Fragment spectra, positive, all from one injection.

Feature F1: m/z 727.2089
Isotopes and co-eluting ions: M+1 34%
STRONG: m/z 565.1564 [C26H29O14+], 433.1123 [C21H21O10+], 614.3132, 271.0601 [C15H11O5+], 691.0990, 516.9728 [C17H9O19+], 560.3203, 675.7516, 518.8411, 595.1698
WEAK: m/z 563.8377, 483.7271, 479.8511, 520.2237
ID: Tentative composition C32H39O19+. tR 36.8 min. Collision energy 35.

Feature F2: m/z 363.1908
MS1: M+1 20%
STRONG: m/z 303.1703 [C17H23N2O3+ (loss of C2H4O2)], 234.1123 [C13H16NO3+]
WEAK: m/z 304.1746, 235.1160, 187.1442
ID: Ion C19H27N2O5+, likely [M+H]+ of C19H26N2O5; structure open. tR 36.9 min. Collision energy 35.

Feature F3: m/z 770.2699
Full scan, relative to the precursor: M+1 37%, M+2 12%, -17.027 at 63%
STRONG: m/z 411.1121 [C15H23O13+], 393.1031 [C15H21O12+], 591.1937 [C25H35O16+], 231.0496 [C9H11O7+], 614.7430, 429.1369, 614.3058, 562.0724, 516.9739, 560.3239, 425.2930, 375.0932 [C15H19O11+], 748.6448, 517.7222
ID: Tentative composition C31H48NO21+. tR 36.9 min. Collision energy 35.

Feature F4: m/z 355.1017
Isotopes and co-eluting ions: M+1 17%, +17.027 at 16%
STRONG: m/z 163.0391 [C9H7O3+], 337.0718, 201.0551 [C12H9O3+], 231.0654 [C13H11O4+], 311.1292, 337.1063
WEAK: m/z 163.0133, 267.2343, 93.0182 [C2H5O4+], 267.1458, 182.9627, 111.9021, 329.1750, 300.7458
ID: Tentative composition C16H19O9+. tR 37.2 min. Collision energy 35.
Structure candidates for C16H18O9 [M+H]+, most likely first: Chlorogenic Acid, O=C(C=Cc1ccc(O)c(O)c1)OC1CC(O)(C(=O)O)CC(O)C1O: 0.14 | not listed: 0.86

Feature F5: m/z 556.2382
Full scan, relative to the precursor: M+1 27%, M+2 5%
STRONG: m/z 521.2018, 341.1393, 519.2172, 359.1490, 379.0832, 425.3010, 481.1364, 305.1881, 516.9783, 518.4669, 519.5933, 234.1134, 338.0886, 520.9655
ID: Tentative composition C26H38NO12+. Some main peaks are unassigned, so the spectrum may be mixed. tR 37.5 min. Collision energy 35.

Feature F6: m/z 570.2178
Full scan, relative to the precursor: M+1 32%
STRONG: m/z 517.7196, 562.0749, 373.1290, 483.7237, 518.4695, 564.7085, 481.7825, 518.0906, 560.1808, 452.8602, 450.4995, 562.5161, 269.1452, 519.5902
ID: Tentative composition C26H36NO13+. Some main peaks are unassigned, so the spectrum may be mixed. tR 38.2 min. Collision energy 35.

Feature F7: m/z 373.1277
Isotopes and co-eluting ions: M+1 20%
STRONG: m/z 343.1175 [C19H19O6+ (loss of CH2O)], 219.0652 [C12H11O4+], 325.1078 [C19H17O5+ (loss of CH4O2)]
WEAK: m/z 339.8044, 189.0944, 177.0816, 207.9634, 231.9597, 354.8708, 184.1080, 184.1196, 343.0850, 155.9873
ID: Tentative composition C20H21O7+. tR 38.4 min. Collision energy 35.

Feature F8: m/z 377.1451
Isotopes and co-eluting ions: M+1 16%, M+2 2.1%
STRONG: m/z 243.0877 [C12H11N4O2+ (*n1c2nc(=O)[nH]c(=O)c-2nc2cc(C)c(C)cc21)], 244.0911
WEAK: m/z 359.1347
ID: Likely Riboflavin, Cc1cc2nc3c(=O)[nH]c(=O)nc-3n(CC(O)C(O)C(O)CO)c2cc1C (C17H20N4O6, [M+H]+). tR 38.5 min. Collision energy 35.
Structure candidates for C17H20N4O6 [M+H]+, most likely first: Riboflavin, Cc1cc2nc3c(=O)[nH]c(=O)nc-3n(CC(O)C(O)C(O)CO)c2cc1C: 0.90 | not listed: 0.10

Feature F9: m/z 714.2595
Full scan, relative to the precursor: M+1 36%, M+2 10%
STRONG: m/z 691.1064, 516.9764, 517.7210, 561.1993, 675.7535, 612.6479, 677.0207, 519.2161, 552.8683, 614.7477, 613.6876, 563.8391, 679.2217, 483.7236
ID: Tentative composition C32H44NO17+. Some main peaks are unassigned, so the spectrum may be mixed. tR 39.3 min. Collision energy 35.

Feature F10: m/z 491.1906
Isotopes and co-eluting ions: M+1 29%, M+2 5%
STRONG: m/z 323.1281 [C20H19O4+], 311.1282 [C19H19O4+], 163.0754 [C10H11O2+], 341.1389 [C20H21O5+], 161.0598 [C10H9O2+], 324.1317, 312.1316, 342.1423, 455.1711 [C25H27O8+ (loss of 2 H2O)], 217.0862 [C13H13O3+], 291.1021, 359.1494 [C20H23O6+], 187.0755 [C12H11O2+], 301.1077 [C17H17O5+]
ID: Ion C25H31O10+, likely [M+H]+ of C25H30O10; structure open. tR 39.6 min. Collision energy 35.

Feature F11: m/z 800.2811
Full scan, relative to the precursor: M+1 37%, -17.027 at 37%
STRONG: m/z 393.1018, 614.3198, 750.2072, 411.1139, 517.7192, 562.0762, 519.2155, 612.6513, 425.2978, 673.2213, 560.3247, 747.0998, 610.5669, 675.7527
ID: Tentative composition C32H50NO22+. Some main peaks are unassigned, so the spectrum may be mixed. tR 40.1 min. Collision energy 35.

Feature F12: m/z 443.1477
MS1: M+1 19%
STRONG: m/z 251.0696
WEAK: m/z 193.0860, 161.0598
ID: Formula candidates: C19H27N2O8S+ (100% of fragment height). If right, neutral C19H26N2O8S, [M+H]+. tR 40.6 min. Collision energy 35.

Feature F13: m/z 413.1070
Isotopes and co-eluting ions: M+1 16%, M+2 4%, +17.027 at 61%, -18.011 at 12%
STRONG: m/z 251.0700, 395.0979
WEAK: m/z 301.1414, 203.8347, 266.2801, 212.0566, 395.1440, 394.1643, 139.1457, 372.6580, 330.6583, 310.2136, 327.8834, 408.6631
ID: Formula candidates: C17H18N4NaO7+ (42% of fragment height); C13H22ClN4O9+ (42% of fragment height). Neutral losses: H2O to 395.0979. tR 40.7 min. Collision energy 35.

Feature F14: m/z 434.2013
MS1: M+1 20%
STRONG: m/z 295.1027 [C11H19O9+], 285.1334 [C14H21O6+], 259.0812 [C11H15O7+], 255.1228 [C13H19O5+], 271.1174 [C13H19O6+], 302.1612 [C14H24NO6+], 271.0565, 425.3156, 420.0838, 253.2073, 213.9311, 420.2442, 214.7569, 299.3512
ID: Tentative composition C19H32NO10+. tR 41.1 min. Collision energy 35.

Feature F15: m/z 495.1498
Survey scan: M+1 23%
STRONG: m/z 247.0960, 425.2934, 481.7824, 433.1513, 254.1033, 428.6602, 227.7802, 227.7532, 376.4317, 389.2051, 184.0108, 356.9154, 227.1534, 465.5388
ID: Tentative composition C23H27O12+. Some main peaks are unassigned, so the spectrum may be mixed. tR 41.2 min. Collision energy 35.

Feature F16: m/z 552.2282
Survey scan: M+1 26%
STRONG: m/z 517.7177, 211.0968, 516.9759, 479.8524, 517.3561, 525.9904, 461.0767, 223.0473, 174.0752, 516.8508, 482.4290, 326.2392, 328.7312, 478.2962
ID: Tentative composition C23H38NO14+. Some main peaks are unassigned, so the spectrum may be mixed. tR 41.2 min. Collision energy 35.

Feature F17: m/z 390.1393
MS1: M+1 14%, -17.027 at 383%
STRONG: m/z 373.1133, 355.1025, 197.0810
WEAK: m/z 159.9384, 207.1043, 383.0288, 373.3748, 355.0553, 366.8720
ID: Formula candidates: C16H24NO10+ (58% of fragment height). If right, neutral C16H20O10, [M+NH4]+. If C16H24NO10+: fragments: 373.1133 C16H21O10+, 355.1025 C16H19O9+, 197.0810 C10H13O4+. Neutral losses: NH3 to 373.1133, H2O + NH3 to 355.1025. tR 41.4 min. Collision energy 35.

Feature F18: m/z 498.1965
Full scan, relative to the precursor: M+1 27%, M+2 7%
STRONG: m/z 301.1074 [C17H17O5+], 319.1179 [C17H19O6+]
WEAK: m/z 155.0341 [C7H7O4+], 463.1581 [C23H27O10+ (loss of H2O + NH3)], 483.7257, 425.3044, 480.2164, 147.0804, 482.1058, 344.1060
ID: Ion C23H32NO11+, likely [M+NH4]+ of C23H28O11; structure open. tR 41.6 min. Collision energy 35.

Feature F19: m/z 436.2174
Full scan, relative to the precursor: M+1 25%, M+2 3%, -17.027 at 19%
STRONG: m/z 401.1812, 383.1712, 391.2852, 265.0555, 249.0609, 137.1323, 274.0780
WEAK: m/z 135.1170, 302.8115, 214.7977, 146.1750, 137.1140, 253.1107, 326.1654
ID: Neutral losses: H2O + NH3 to 401.1812. tR 42.0 min. Collision energy 35.

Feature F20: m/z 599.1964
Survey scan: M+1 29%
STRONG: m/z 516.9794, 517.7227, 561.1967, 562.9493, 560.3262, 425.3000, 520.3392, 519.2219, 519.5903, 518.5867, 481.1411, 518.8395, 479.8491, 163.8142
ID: Tentative composition C27H35O15+. This scan alone may not settle the call. Some main peaks are unassigned, so the spectrum may be mixed. tR 42.0 min. Collision energy 35.

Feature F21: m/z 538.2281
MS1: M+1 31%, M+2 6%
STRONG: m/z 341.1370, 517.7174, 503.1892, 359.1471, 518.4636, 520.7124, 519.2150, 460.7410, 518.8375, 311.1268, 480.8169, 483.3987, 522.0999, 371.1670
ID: Ion C26H36NO11+, likely [M+NH4]+ of C26H32O11; structure open. Some main peaks are unassigned, so the spectrum may be mixed. tR 42.8 min. Collision energy 35.

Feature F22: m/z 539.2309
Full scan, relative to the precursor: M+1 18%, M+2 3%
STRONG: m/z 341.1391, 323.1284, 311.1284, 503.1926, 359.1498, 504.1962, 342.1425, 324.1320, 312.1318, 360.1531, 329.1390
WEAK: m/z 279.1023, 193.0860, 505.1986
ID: Ion C26H36NO11+, likely [M+NH4]+ of C26H32O11; structure open. The selected precursor is its M+1 isotope peak. tR 42.9 min. Collision energy 35.

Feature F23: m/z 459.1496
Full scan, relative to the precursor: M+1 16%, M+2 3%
STRONG: m/z 319.1179 [C17H19O6+], 301.1072 [C17H17O5+], 287.0918, 337.1282 [C17H21O7+], 423.1289 [C20H23O10+ (loss of 2 H2O)], 441.1410 [C20H25O11+ (loss of H2O)], 183.0655 [C9H11O4+], 223.0971 [C12H15O4+], 405.1180 [C20H21O9+ (loss of 3 H2O)], 295.1180 [C15H19O6+]
WEAK: m/z 355.1402 [C17H23O8+], 291.1234 [C16H19O5+], 397.1501 [C19H25O9+ (loss of CH2O3)], 305.1013 [C16H17O6+]
ID: Tentative composition C20H27O12+. Possibly formed in the source. tR 43.1 min. Collision energy 35.

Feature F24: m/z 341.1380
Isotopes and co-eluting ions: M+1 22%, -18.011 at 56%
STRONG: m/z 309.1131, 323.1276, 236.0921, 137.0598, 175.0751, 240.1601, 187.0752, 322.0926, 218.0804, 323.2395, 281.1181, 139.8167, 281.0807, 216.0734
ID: Ion formula C20H21O5+; adduct and structure open. Some main peaks are unassigned, so the spectrum may be mixed. tR 43.2 min. Collision energy 35.

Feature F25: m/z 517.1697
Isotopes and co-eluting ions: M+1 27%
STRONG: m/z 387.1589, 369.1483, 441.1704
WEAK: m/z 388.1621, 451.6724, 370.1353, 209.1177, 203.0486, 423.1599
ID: Formula candidates: C18H33N2O13S+ (85% of fragment height). If C18H33N2O13S+: main product ions: 441.1704 C16H29N2O12+, 387.1589 C17H27N2O6S+, 369.1483 C17H25N2O5S+. tR 43.5 min. Collision energy 35.

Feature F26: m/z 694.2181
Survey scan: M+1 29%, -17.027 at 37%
STRONG: m/z 461.0936 [C18H21O14+], 614.3288, 517.7215, 247.0970 [C14H15O4+], 231.0501 [C9H11O7+], 519.2178, 425.0730 [C18H17O12+], 610.5703, 675.2711, 425.3091, 393.1176 [C19H21O9+], 460.7530, 339.0723 [C15H15O9+], 675.7551
ID: Tentative composition C28H40NO19+. tR 44.2 min. Collision energy 35.

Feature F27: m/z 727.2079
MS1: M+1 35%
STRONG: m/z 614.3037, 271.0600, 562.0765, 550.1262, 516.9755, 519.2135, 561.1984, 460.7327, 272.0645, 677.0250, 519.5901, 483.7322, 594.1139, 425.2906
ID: Ion formula C32H39O19+; adduct and structure open. Some main peaks are unassigned, so the spectrum may be mixed. tR 44.2 min. Collision energy 35.

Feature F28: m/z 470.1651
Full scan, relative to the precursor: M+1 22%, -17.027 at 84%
STRONG: m/z 313.0921 [C14H17O8+]
WEAK: m/z 303.1701, 425.3138, 453.1425, 410.6506, 449.6661, 377.0944, 170.9472, 434.4937, 279.7312
ID: Tentative composition C21H28NO11+. tR 44.5 min. Collision energy 35.

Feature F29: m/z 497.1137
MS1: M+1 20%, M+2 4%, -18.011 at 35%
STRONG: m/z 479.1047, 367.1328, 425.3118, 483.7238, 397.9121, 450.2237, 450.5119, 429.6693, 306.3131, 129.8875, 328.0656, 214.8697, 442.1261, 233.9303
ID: Neutral losses: H2O to 479.1047. tR 45.2 min. Collision energy 35.

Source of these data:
Listed for the study as a whole: Petroselinum crispum, blank sample
Mass spectrometer: LTQ-FT (Thermo Fisher Scientific)
Sample: treatment: cultivation shelf grown; tissue: root; organism: Petroselinum crispum; cultivar: Paramount
Data set: LC-MS analysis of parsley
Repository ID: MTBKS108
